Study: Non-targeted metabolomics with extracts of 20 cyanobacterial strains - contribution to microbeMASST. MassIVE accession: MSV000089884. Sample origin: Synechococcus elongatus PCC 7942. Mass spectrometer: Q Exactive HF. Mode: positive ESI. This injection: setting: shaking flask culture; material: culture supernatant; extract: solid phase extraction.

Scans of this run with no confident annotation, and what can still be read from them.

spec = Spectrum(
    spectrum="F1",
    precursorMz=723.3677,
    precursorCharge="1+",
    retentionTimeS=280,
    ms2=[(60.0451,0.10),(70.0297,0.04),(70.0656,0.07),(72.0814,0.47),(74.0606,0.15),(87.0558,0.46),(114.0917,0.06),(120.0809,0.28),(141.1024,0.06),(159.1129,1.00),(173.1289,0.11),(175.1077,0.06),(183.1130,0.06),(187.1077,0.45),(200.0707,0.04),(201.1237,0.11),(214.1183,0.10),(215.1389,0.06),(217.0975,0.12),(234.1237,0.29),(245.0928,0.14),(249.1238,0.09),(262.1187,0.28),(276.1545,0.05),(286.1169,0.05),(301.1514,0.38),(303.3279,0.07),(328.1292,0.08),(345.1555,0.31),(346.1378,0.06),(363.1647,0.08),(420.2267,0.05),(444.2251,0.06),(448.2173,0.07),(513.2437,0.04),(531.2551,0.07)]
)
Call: Fragments with one fitting formula: 173.1289 C8H17N2O2+, 159.1129 C7H15N2O2+, 141.1024 C7H13N2O+, 120.0809 C8H10N+, 114.0917 C6H12NO+, 87.0558 C3H7N2O+, 74.0606 C3H8NO+, 72.0814 C4H10N+, 70.0656 C4H8N+. Often a marker: 120.0809 (phenylalanine immonium); isomers are possible. No formula scored well. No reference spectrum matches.

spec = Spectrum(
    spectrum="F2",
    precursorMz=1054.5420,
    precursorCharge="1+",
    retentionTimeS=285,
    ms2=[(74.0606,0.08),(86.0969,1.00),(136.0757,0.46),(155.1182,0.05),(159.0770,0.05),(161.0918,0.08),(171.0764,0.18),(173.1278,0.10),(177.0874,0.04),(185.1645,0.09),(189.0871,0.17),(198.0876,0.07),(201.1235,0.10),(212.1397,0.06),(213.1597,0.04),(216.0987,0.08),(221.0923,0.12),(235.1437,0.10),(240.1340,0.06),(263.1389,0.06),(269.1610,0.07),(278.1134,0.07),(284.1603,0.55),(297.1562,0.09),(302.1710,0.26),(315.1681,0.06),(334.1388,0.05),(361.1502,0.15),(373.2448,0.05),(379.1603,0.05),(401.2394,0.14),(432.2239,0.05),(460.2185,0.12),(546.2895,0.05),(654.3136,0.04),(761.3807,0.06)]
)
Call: Fragments with one fitting formula: 171.0764 C7H11N2O3+, 136.0757 C8H10NO+, 86.0969 C5H12N+, 74.0606 C3H8NO+. Often a marker: 136.0757 (tyrosine immonium), 86.0969 (leucine or isoleucine immonium); isomers are possible. No formula scored well. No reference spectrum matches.

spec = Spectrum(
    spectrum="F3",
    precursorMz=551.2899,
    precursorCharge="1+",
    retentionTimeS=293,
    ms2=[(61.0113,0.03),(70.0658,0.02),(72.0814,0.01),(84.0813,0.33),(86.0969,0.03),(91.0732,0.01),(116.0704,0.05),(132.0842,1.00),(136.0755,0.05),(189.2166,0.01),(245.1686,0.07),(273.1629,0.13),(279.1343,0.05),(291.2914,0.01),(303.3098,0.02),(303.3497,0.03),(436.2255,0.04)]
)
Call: Fragments with one fitting formula: 116.0704 C5H10NO2+, 84.0813 C5H10N+. Often a marker: 84.0813 (lysine or pipecolate immonium); isomers are possible. No formula scored well. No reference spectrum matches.

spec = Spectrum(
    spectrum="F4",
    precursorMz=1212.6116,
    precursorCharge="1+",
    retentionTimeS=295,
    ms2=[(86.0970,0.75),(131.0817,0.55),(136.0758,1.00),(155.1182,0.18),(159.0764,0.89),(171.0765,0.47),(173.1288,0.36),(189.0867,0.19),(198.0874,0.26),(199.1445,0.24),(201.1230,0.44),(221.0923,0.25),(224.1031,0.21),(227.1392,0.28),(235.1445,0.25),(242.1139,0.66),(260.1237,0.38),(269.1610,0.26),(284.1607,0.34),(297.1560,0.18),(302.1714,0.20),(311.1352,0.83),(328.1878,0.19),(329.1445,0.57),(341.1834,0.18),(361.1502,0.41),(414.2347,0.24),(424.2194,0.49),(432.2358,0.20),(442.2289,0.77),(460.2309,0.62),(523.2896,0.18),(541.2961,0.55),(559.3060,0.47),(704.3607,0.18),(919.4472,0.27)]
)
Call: Fragments with one fitting formula: 173.1288 C8H17N2O2+, 171.0765 C7H11N2O3+, 159.0764 C6H11N2O3+, 155.1182 C8H15N2O+, 136.0758 C8H10NO+, 131.0817 C5H11N2O2+, 86.0970 C5H12N+. Often a marker: 136.0758 (tyrosine immonium), 86.0970 (leucine or isoleucine immonium); isomers are possible. No formula scored well. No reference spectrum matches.

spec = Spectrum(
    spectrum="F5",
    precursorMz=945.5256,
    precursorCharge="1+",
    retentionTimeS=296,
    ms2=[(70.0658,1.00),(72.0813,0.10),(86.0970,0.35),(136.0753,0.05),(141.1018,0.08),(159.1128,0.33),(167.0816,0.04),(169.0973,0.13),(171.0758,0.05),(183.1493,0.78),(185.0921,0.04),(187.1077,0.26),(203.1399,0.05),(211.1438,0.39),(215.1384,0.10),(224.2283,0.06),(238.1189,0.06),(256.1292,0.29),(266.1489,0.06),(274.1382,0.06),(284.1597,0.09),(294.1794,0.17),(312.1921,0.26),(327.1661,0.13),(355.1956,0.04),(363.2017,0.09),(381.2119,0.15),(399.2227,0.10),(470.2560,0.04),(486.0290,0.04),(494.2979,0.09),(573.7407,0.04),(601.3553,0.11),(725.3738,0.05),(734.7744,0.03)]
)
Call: Fragments with one fitting formula: 169.0973 C8H13N2O2+, 159.1128 C7H15N2O2+, 86.0970 C5H12N+, 72.0813 C4H10N+, 70.0658 C4H8N+. Often a marker: 86.0970 (leucine or isoleucine immonium), 70.0658 (proline immonium); isomers are possible. No formula scored well. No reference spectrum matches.

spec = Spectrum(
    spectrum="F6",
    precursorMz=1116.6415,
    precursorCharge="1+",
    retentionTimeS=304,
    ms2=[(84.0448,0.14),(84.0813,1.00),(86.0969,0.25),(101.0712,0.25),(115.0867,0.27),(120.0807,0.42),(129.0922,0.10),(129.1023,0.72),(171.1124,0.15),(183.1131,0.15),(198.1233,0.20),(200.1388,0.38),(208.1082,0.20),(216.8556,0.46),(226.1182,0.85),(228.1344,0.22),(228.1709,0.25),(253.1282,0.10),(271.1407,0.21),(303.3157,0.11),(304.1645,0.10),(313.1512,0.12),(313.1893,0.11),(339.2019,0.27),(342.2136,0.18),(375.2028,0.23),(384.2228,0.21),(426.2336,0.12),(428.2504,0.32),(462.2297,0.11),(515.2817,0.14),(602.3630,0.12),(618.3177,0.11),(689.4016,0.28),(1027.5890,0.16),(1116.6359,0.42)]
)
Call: Fragments with one fitting formula: 129.1023 C6H13N2O+, 120.0807 C8H10N+, 115.0867 C5H11N2O+, 101.0712 C4H9N2O+, 86.0969 C5H12N+, 84.0813 C5H10N+, 84.0448 C4H6NO+. Often a marker: 120.0807 (phenylalanine immonium), 86.0969 (leucine or isoleucine immonium), 84.0813 (lysine or pipecolate immonium); isomers are possible. No formula scored well. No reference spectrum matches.

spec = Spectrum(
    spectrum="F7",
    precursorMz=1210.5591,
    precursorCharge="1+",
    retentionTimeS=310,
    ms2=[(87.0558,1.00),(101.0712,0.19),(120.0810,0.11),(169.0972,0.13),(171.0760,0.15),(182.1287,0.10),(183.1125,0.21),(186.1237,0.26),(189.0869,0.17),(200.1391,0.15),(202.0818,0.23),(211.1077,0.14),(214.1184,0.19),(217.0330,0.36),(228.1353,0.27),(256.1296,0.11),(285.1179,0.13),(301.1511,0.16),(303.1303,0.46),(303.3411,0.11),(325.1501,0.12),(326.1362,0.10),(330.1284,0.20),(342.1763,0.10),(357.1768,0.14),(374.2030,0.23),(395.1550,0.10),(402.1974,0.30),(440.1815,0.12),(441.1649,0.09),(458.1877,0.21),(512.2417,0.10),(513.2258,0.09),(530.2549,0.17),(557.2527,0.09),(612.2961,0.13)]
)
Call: Fragments with one fitting formula: 169.0972 C8H13N2O2+, 120.0810 C8H10N+, 101.0712 C4H9N2O+, 87.0558 C3H7N2O+. No formula scored well. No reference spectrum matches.

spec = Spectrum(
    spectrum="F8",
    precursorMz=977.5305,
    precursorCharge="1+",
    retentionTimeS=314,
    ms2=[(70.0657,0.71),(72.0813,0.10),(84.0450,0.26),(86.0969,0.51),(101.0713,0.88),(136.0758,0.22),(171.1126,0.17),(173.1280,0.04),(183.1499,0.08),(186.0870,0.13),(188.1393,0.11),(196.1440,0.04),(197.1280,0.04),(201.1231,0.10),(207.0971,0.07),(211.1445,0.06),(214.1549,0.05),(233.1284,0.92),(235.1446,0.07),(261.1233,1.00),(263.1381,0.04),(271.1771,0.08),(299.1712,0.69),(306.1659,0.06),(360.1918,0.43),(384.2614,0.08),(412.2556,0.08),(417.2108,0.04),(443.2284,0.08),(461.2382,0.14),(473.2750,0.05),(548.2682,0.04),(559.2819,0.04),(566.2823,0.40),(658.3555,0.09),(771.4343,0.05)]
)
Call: Tentative composition C45H73N10O14+.
Fragment ions: 658.3555 = C31H52N3O12+ | 384.2614 = C18H34N5O4+ | 360.1918 = C19H26N3O4+ | 306.1659 = C12H24N3O6+ | 271.1771 = C12H23N4O3+ | 261.1233 = C14H17N2O3+ | 235.1446 = C13H19N2O2+ | 233.1284 = C13H17N2O2+ | 214.1549 = C10H20N3O2+ | 211.1445 = C11H19N2O2+ | 201.1231 = C9H17N2O3+ | 188.1393 = C8H18N3O2+ | 186.0870 = C7H12N3O3+ | 183.1499 = C10H19N2O+ | 171.1126 = C8H15N2O2+ | 136.0758 = C8H10NO+ | 101.0713 = C4H9N2O+ | 86.0969 = C5H12N+ | 84.0450 = C4H6NO+ | 72.0813 = C4H10N+ | 70.0657 = C4H8N+

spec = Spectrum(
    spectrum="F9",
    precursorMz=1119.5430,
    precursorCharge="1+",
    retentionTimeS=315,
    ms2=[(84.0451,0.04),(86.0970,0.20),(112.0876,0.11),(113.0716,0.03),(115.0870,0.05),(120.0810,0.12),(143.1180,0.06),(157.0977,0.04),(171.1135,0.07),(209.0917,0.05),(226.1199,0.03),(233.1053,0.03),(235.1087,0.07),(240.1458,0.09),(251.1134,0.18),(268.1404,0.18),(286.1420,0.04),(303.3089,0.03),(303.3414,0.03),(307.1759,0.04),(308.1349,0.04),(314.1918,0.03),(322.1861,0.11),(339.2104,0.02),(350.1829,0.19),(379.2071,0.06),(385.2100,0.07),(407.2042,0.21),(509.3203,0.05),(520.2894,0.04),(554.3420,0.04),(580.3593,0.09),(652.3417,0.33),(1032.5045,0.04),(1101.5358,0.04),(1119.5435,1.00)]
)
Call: Neutral losses: H2O to 1101.5358. Fragments with one fitting formula: 171.1135 C8H15N2O2+, 157.0977 C7H13N2O2+, 143.1180 C7H15N2O+, 120.0810 C8H10N+, 115.0870 C5H11N2O+, 113.0716 C5H9N2O+, 112.0876 C5H10N3+, 86.0970 C5H12N+. Often a marker: 120.0810 (phenylalanine immonium), 86.0970 (leucine or isoleucine immonium); isomers are possible. No formula scored well. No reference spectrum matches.

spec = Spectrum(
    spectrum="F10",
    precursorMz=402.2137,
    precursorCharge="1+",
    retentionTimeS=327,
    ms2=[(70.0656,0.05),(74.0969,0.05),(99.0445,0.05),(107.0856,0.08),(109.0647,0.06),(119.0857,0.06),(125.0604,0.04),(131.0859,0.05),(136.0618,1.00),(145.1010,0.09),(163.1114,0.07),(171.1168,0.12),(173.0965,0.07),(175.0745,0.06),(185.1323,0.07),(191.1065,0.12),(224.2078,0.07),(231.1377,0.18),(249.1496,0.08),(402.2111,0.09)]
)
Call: Tentative composition C20H28N5O4+.
Fragment ions: 402.2111 = C20H28N5O4+ (precursor) | 249.1496 = C15H21O3+ | 231.1377 = C15H19O2+ | 191.1065 = C12H15O2+ | 185.1323 = C14H17+ | 173.0965 = C12H13O+ | 171.1168 = C13H15+ | 163.1114 = C11H15O+ | 145.1010 = C11H13+ | 136.0618 = C5H6N5+ | 131.0859 = C10H11+ | 125.0604 = C7H9O2+ | 119.0857 = C9H11+ | 109.0647 = C7H9O+ | 107.0856 = C8H11+ | 99.0445 = C5H7O2+ | 74.0969 = C4H12N+ | 70.0656 = C4H8N+

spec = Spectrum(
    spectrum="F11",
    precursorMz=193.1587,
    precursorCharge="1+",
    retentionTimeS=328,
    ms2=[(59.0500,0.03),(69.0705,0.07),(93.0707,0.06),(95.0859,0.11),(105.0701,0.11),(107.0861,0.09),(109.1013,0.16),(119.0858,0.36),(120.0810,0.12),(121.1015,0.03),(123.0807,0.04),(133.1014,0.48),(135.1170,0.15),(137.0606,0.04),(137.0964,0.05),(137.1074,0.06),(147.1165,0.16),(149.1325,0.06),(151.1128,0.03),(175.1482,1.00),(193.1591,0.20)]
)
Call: Neutral losses: H2O to 175.1482, C2H6O to 147.1165. Formula candidates: C13H21O+ (score 0.97, explains 71%). If C13H21O+: peaks explained: 175.1482 C13H19+, 149.1325 C11H17+, 147.1165 C11H15+, 137.0964 C9H13O+, 135.1170 C10H15+, 133.1014 C10H13+, 123.0807 C8H11O+, 119.0858 C9H11+, 109.1013 C8H13+, 107.0861 C8H11+, 105.0701 C8H9+, 95.0859 C7H11+, 93.0707 C7H9+, 69.0705 C5H9+. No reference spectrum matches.

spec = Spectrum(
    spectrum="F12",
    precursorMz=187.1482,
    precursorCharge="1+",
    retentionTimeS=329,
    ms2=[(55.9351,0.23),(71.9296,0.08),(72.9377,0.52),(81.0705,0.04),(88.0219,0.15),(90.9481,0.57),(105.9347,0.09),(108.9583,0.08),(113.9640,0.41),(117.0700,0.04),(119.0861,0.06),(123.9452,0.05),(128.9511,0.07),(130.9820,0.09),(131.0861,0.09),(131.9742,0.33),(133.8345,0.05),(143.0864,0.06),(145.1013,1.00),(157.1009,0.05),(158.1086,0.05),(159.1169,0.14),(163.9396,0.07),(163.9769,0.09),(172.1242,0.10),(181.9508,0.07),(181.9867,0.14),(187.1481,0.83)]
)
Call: Ion formula C14H19+; adduct and structure open. This ion alone may not settle the call. Much of the strong signal is not assigned to this ion.

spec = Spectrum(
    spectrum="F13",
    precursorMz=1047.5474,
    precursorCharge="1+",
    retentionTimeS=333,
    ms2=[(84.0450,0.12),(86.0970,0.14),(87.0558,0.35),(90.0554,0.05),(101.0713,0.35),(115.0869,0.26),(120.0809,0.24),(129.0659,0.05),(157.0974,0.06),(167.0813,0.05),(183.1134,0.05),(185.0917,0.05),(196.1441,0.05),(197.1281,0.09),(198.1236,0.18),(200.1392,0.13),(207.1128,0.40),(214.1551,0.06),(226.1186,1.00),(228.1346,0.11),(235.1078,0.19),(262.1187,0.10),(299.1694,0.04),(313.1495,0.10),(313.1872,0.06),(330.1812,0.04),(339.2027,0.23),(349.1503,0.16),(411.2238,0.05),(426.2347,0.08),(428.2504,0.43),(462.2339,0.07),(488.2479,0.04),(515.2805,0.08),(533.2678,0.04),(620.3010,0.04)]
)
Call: Fragments with one fitting formula: 157.0974 C7H13N2O2+, 129.0659 C5H9N2O2+, 120.0809 C8H10N+, 115.0869 C5H11N2O+, 101.0713 C4H9N2O+, 87.0558 C3H7N2O+, 86.0970 C5H12N+, 84.0450 C4H6NO+. Often a marker: 120.0809 (phenylalanine immonium); isomers are possible. No formula scored well. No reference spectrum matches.

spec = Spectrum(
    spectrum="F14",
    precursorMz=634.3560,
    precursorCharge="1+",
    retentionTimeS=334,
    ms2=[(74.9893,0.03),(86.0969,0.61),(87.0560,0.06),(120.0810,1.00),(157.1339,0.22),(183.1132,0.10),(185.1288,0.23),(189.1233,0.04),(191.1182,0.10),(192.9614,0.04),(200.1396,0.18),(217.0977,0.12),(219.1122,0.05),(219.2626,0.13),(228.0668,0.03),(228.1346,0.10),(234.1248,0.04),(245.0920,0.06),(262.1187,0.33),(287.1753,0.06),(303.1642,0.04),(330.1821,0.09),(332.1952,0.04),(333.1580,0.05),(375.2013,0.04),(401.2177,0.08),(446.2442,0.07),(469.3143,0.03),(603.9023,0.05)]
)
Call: Fragments with one fitting formula: 157.1339 C8H17N2O+, 120.0810 C8H10N+, 87.0560 C3H7N2O+, 86.0969 C5H12N+. Often a marker: 120.0810 (phenylalanine immonium), 86.0969 (leucine or isoleucine immonium); isomers are possible. No formula scored well. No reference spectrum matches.

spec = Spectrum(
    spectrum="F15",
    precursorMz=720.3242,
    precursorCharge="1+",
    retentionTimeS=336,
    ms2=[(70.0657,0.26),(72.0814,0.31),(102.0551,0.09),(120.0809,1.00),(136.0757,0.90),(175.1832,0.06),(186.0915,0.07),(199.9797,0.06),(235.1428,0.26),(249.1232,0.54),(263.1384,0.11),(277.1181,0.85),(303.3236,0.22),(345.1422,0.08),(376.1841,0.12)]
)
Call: Tentative composition C37H46N5O10+.
Fragment ions: 376.1841 = C14H26N5O7+ | 345.1422 = C13H21N4O7+ | 277.1181 = C14H17N2O4+ | 263.1384 = C12H17N5O2+• | 249.1232 = C13H17N2O3+ | 186.0915 = C12H12NO+ | 136.0757 = C8H10NO+ | 120.0809 = C8H10N+ | 102.0551 = C4H8NO2+ | 72.0814 = C4H10N+ | 70.0657 = C4H8N+
